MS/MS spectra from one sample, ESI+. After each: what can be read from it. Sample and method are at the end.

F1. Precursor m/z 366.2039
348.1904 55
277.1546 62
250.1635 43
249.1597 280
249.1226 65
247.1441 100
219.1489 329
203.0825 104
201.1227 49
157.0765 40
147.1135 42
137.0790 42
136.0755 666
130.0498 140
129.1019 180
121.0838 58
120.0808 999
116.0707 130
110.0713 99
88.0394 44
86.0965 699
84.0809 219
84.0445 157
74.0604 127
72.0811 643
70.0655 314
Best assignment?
Tentatively Val-Phe-Thr, CC(C)C(N)C(=O)NC(Cc1ccccc1)C(=O)NC(C(=O)O)C(C)O or a related isomer (C18H27N3O5, [M+H]+). Likely class: Polypeptides. Confidence 0.69. Retention 90 s.
Annotated peaks: m/z 70.0655 C4H8N+; m/z 72.0811 C4H10N+; m/z 74.0604 C3H8NO+; m/z 84.0445 C4H6NO+; m/z 84.0809 C5H10N+; m/z 86.0965 C5H12N+; m/z 88.0394 C3H6NO2+; m/z 110.0713 C5H8N3+; m/z 116.0707 C5H10NO2+; m/z 120.0808 C8H10N+; m/z 129.1019 C6H13N2O+; m/z 130.0498 C5H8NO3+; m/z 136.0755 C8H10NO+; m/z 147.1135 C6H15N2O2+; m/z 157.0765 C10H9N2+; m/z 201.1227 C9H17N2O3+; m/z 203.0825 C11H11N2O2+; m/z 219.1489 C13H19N2O+; m/z 247.1441 C14H19N2O2+; m/z 249.1226 C13H17N2O3+; m/z 249.1597 C14H21N2O2+; m/z 277.1546 C15H21N2O3+ loss of C3H7NO2; m/z 348.1904 C18H26N3O4+ loss of H2O
Candidates for C18H27N3O5 [M+H]+, with the chance of each: 0.69 Val-Phe-Thr, CC(C)C(N)C(=O)NC(Cc1ccccc1)C(=O)NC(C(=O)O)C(C)O; 0.31 other

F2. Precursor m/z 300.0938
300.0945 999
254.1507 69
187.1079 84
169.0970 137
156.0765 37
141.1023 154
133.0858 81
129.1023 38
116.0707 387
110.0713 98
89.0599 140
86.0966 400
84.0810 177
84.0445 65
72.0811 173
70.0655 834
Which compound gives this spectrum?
Ion formula probably C13H15N3NaO4+. This ion alone may not settle the call. Confidence 0.73. Retention 90 s.
Annotated peaks: m/z 70.0655 C4H8N+; m/z 72.0811 C4H10N+; m/z 84.0445 C4H6NO+; m/z 84.0810 C5H10N+; m/z 86.0966 C5H12N+; m/z 89.0599 C4H9O2+; m/z 110.0713 C5H8N3+; m/z 116.0707 C5H10NO2+; m/z 141.1023 C7H13N2O+; m/z 156.0765 C6H10N3O2+; m/z 169.0970 C8H13N2O2+; m/z 300.0945 precursor

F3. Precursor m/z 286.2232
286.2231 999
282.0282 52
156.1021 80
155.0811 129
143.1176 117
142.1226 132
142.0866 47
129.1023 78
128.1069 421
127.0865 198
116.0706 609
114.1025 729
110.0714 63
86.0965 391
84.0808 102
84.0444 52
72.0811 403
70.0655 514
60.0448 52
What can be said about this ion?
Ion C13H28N5O2+, likely [M+H]+ of C13H27N5O2; structure open. Likely class: Carboxylic acids and derivatives. Confidence 0.71. Retention 91 s.
Annotated peaks: m/z 60.0448 C2H6NO+; m/z 70.0655 C4H8N+; m/z 72.0811 C4H10N+; m/z 84.0444 C4H6NO+; m/z 84.0808 C5H10N+; m/z 86.0965 C5H12N+; m/z 110.0714 C5H8N3+; m/z 114.1025 C5H12N3+; m/z 116.0706 C5H10NO2+; m/z 127.0865 C6H11N2O+; m/z 128.1069 C7H14NO+; m/z 129.1023 C6H13N2O+; m/z 142.0866 C7H12NO2+; m/z 142.1226 C8H16NO+; m/z 143.1176 C7H15N2O+; m/z 155.0811 C7H11N2O2+; m/z 156.1021 C8H14NO2+; m/z 286.2231 precursor

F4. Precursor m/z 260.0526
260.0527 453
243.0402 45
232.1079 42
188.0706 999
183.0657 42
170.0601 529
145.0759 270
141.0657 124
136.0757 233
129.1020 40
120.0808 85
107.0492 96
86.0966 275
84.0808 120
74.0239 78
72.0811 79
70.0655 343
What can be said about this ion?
Ion C11H11NNaO5+, likely [M+Na]+ of C11H11NO5; structure open. This ion alone may not settle the call. Confidence 0.88. Retention 91 s.
Annotated peaks: m/z 70.0655 C4H8N+; m/z 74.0239 C2H4NO2+; m/z 107.0492 C7H7O+; m/z 120.0808 C8H10N+; m/z 136.0757 C8H10NO+; m/z 183.0657 C9H11O4+ loss of C2NNaO; m/z 260.0527 precursor

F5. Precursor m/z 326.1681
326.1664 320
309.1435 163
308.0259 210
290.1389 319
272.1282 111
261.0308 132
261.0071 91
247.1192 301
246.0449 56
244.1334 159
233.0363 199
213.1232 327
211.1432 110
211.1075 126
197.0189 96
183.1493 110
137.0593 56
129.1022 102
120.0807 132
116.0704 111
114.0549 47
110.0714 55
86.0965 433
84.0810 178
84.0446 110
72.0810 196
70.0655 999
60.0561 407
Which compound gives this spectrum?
Ion formula probably C13H25N3NaO5+. This ion alone may not settle the call. Confidence 0.64. Retention 92 s.
Annotated peaks: m/z 70.0655 C4H8N+; m/z 72.0810 C4H10N+; m/z 84.0446 C4H6NO+; m/z 84.0810 C5H10N+; m/z 86.0965 C5H12N+; m/z 110.0714 C5H8N3+; m/z 114.0549 C5H8NO2+; m/z 116.0704 C5H10NO2+; m/z 120.0807 C8H10N+; m/z 129.1022 C6H13N2O+; m/z 137.0593 C8H9O2+; m/z 183.1493 C10H19N2O+; m/z 211.1075 C10H15N2O3+; m/z 211.1432 C11H19N2O2+; m/z 213.1232 C10H17N2O3+; m/z 309.1435 C13H22N2NaO5+ loss of NH3; m/z 326.1664 precursor

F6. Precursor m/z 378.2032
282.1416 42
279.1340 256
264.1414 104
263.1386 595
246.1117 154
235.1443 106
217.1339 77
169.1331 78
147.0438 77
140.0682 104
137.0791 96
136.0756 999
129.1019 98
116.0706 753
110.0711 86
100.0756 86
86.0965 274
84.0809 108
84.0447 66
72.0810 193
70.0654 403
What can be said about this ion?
Tentatively Val-Tyr-Pro, CC(C)C(N)C(=O)NC(Cc1ccc(O)cc1)C(=O)N1CCCC1C(=O)O or a related isomer (C19H27N3O5, [M+H]+). Likely class: Carboxylic acids and derivatives. Confidence 0.52. Retention 92 s.
Annotated peaks: m/z 70.0654 C4H8N+; m/z 72.0810 C4H10N+; m/z 84.0447 C4H6NO+; m/z 84.0809 C5H10N+; m/z 86.0965 C5H12N+; m/z 100.0756 C5H10NO+; m/z 110.0711 C5H8N3+; m/z 116.0706 C5H10NO2+; m/z 129.1019 C6H13N2O+; m/z 136.0756 C8H10NO+; m/z 147.0438 C9H7O2+; m/z 169.1331 C9H17N2O+; m/z 217.1339 C13H17N2O+; m/z 235.1443 C13H19N2O2+; m/z 246.1117 C14H16NO3+; m/z 263.1386 C14H19N2O3+; m/z 279.1340 C14H19N2O4+ loss of C5H9NO
Candidates for C19H27N3O5 [M+H]+, with the chance of each: 0.13 Val-Tyr-Pro, CC(C)C(N)C(=O)NC(Cc1ccc(O)cc1)C(=O)N1CCCC1C(=O)O; 0.11 NCCCCC(=O)NC(Cc1ccc(O)cc1)C(=O)N1CCCC1C(=O)O (in silico); 0.07 Tyr-Val-Pro, CC(C)C(NC(=O)C(N)Cc1ccc(O)cc1)C(=O)N1CCCC1C(=O)O; 0.69 other

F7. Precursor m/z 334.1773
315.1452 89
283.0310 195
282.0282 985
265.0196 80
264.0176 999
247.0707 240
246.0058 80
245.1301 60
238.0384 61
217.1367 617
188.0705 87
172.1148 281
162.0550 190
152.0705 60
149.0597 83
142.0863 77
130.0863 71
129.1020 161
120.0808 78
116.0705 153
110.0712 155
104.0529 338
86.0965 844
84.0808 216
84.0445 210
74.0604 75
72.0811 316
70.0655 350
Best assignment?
Ion C14H28N3O4S+, likely [M+H]+ of C14H27N3O4S; structure open. A better scan would help confirm this. Confidence 0.76. Retention 92 s.
Annotated peaks: m/z 70.0655 C4H8N+; m/z 72.0811 C4H10N+; m/z 74.0604 C3H8NO+; m/z 84.0445 C4H6NO+; m/z 84.0808 C5H10N+; m/z 86.0965 C5H12N+; m/z 104.0529 C4H10NS+; m/z 110.0712 C5H8N3+; m/z 116.0705 C5H10NO2+; m/z 120.0808 C8H10N+; m/z 129.1020 C6H13N2O+; m/z 130.0863 C6H12NO2+; m/z 142.0863 C7H12NO2+; m/z 149.0597 C9H9O2+; m/z 152.0705 C8H10NO2+; m/z 162.0550 C9H8NO2+; m/z 172.1148 C9H18NS+; m/z 217.1367 C10H21N2OS+
Candidates for C14H27N3O4S [M+H]+, with the chance of each: 0.23 Ala-Ile-Met, CCC(C)C(NC(=O)C(C)N)C(=O)NC(CCSC)C(=O)O; 0.06 Ala-Leu-Met, CSCCC(NC(=O)C(CC(C)C)NC(=O)C(C)N)C(=O)O; 0.71 other

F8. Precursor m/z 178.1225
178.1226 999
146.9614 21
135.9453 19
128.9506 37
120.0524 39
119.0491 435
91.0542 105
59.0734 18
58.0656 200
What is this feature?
Likely trimethyl(phenacyl)azanium, C[N+](C)(C)CC(=O)c1ccccc1 (C11H16NO, [M]+). A better scan would help confirm this. Confidence 0.72. Retention 93 s.
Annotated peaks: m/z 58.0656 C3H8N+ dimethyliminium; m/z 91.0542 C7H7+ loss of C4H9NO; m/z 119.0491 C8H7O+ from *CC(=O)c1ccccc1; m/z 178.1226 precursor
Candidates for C11H16NO [M]+, with the chance of each: 0.72 trimethyl(phenacyl)azanium, C[N+](C)(C)CC(=O)c1ccccc1; 0.28 other

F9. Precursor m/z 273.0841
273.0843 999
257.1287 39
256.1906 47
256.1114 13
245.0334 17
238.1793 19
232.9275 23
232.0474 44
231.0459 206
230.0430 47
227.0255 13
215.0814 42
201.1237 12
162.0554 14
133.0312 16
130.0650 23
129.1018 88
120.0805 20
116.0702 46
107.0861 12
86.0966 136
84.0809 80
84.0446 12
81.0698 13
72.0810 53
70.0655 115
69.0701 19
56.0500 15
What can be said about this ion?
Ion formula probably C12H14N2NaO4+. This ion alone may not settle the call. Retention 93 s.

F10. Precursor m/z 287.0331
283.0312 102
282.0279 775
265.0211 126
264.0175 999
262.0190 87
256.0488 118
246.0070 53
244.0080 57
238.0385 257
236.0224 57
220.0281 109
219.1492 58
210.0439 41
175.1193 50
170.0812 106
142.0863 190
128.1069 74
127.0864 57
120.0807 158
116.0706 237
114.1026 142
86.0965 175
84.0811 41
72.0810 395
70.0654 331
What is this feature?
Low-mass fragments fit 120.0807 C8H10N+, 86.0965 C5H12N+, 72.0810 C4H10N+, 70.0654 C4H8N+. Commonly read as 120.0807 (phenylalanine immonium), 86.0965 (leucine or isoleucine immonium), 70.0654 (proline immonium), though other structures fit. No confident formula. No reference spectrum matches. Retention 93 s.

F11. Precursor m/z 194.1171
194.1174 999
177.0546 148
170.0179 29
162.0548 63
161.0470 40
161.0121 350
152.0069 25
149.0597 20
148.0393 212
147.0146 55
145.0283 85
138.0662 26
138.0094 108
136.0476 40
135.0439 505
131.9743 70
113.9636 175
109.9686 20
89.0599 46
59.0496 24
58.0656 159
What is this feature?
Ion C11H16NO2+, likely [M+H]+ of C11H15NO2; structure open. Retention 94 s.

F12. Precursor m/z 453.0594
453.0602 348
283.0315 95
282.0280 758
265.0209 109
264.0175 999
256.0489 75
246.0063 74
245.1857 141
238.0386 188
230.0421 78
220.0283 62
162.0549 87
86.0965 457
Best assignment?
Candidate ion formulas, none certain: C18H17N2O10S+, score 0.54. The first would be C18H16N2O10S as [M+H]+. Assuming C18H17N2O10S+: main product ions: 282.0280 C8H12NO8S+, 264.0175 C8H10NO7S+, 246.0063 C8H8NO6S+, 220.0283 C7H10NO5S+, 162.0549 C9H8NO2+. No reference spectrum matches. Retention 94 s.

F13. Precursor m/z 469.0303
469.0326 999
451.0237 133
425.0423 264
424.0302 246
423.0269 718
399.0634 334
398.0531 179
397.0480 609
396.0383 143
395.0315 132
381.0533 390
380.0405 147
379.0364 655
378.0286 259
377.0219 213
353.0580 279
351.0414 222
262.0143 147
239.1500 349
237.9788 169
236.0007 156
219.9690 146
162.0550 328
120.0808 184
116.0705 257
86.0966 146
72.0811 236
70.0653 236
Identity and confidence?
Mass differences fit CO2 to 425.0423, CH2O2 to 423.0269, C2H2O3 to 395.0315. Low-mass fragments fit 120.0808 C8H10N+, 116.0705 C5H10NO2+, 86.0966 C5H12N+, 72.0811 C4H10N+, 70.0653 C4H8N+. Commonly read as 120.0808 (phenylalanine immonium), 86.0966 (leucine or isoleucine immonium), 70.0653 (proline immonium), though other structures fit. No confident formula. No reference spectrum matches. Retention 96 s.

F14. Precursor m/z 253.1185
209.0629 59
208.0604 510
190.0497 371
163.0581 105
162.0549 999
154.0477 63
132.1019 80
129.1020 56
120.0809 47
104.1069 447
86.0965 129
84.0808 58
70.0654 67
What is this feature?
Ion C12H17N2O4+, likely [M+NH4]+ of C12H13NO4; structure open. Confidence 0.86. Retention 97 s.
Annotated peaks: m/z 70.0654 C4H8N+; m/z 84.0808 C5H10N+; m/z 86.0965 C5H12N+; m/z 120.0809 C8H10N+; m/z 129.1020 C6H13N2O+; m/z 132.1019 C6H14NO2+; m/z 162.0549 C9H8NO2+ loss of C3H9NO2; m/z 190.0497 C10H8NO3+ loss of C2H9NO; m/z 208.0604 C10H10NO4+ loss of C2H7N

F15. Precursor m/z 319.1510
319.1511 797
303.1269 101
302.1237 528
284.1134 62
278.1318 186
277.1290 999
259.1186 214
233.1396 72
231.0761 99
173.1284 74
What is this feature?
Ion formula probably C14H19N6O3+. Confidence 0.77. Retention 97 s.
Annotated peaks: m/z 231.0761 C12H11N2O3+ loss of C2H8N4; m/z 233.1396 C12H17N4O+ loss of C2H2N2O2; m/z 259.1186 C13H15N4O2+ loss of CH4N2O; m/z 277.1290 C13H17N4O3+ loss of CH2N2; m/z 284.1134 C14H14N5O2+ loss of H2O + NH3; m/z 302.1237 C14H16N5O3+ loss of NH3; m/z 319.1511 precursor

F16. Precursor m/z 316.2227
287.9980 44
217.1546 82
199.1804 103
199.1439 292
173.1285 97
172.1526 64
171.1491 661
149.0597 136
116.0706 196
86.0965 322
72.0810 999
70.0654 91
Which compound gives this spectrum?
Likely CC(C)C(N)C(=O)NC(C(=O)NC(C(=O)O)C(C)C)C(C)C or a close isomer (C15H29N3O4, [M+H]+). Likely class: Polypeptides. Confidence 0.71. Retention 97 s.
Annotated peaks: m/z 70.0654 C4H8N+; m/z 72.0810 C4H10N+; m/z 86.0965 C5H12N+; m/z 116.0706 C5H10NO2+; m/z 149.0597 C9H9O2+; m/z 171.1491 C9H19N2O+; m/z 173.1285 C8H17N2O2+; m/z 199.1439 C10H19N2O2+; m/z 199.1804 C11H23N2O+; m/z 217.1546 C10H21N2O3+ loss of C5H9NO
Candidates for C15H29N3O4 [M+H]+, with the chance of each: 0.71 CC(C)C(N)C(=O)NC(C(=O)NC(C(=O)O)C(C)C)C(C)C; 0.29 other

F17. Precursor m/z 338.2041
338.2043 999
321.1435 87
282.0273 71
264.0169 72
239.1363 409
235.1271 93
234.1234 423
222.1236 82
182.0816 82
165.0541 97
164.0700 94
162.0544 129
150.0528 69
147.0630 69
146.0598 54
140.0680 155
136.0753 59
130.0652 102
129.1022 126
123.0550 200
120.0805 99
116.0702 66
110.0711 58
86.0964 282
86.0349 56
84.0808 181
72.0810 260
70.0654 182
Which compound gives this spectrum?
Ion C15H29N3NaO4+, likely [M+Na]+ of C15H29N3O4; structure open. A better scan would help confirm this. Confidence 0.86. Retention 98 s.
Annotated peaks: m/z 70.0654 C4H8N+; m/z 72.0810 C4H10N+; m/z 84.0808 C5H10N+; m/z 86.0964 C5H12N+; m/z 110.0711 C5H8N3+; m/z 116.0702 C5H10NO2+; m/z 120.0805 C8H10N+; m/z 123.0550 C6H7N2O+; m/z 129.1022 C6H13N2O+; m/z 130.0652 C9H8N+; m/z 136.0753 C8H10NO+; m/z 140.0680 C5H11NNaO2+; m/z 146.0598 C9H8NO+; m/z 150.0528 C6H9NNaO2+; m/z 162.0544 C9H8NO2+; m/z 164.0700 C9H10NO2+; m/z 165.0541 C9H9O3+; m/z 182.0816 C9H12NO3+; m/z 239.1363 C10H20N2NaO3+ loss of C5H9NO; m/z 338.2043 precursor

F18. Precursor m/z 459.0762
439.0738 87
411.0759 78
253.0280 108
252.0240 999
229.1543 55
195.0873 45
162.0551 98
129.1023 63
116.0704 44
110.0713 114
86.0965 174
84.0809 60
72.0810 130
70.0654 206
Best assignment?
Low-mass fragments fit 129.1023 C6H13N2O+, 86.0965 C5H12N+, 84.0809 C5H10N+, 72.0810 C4H10N+, 70.0654 C4H8N+. Commonly read as 86.0965 (leucine or isoleucine immonium), 70.0654 (proline immonium), though other structures fit. No confident formula. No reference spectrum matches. Retention 98 s.

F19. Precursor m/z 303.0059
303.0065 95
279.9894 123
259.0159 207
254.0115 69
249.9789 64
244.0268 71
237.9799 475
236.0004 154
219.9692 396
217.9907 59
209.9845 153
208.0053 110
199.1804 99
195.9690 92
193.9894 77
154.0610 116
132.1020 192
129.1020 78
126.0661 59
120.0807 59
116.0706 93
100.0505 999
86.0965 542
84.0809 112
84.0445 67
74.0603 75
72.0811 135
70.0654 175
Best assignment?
Reads as iron adduct ion (FeC12H11N2O4+). A better scan would help confirm this. Confidence 0.71. Retention 98 s.

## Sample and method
Organism or sample type: Mus musculus
Mass spectrometer: Q Exactive
Material: feces
Method: C18 UHPLC, Q Exactive, positive mode
Strain: C57BL/6N
Title: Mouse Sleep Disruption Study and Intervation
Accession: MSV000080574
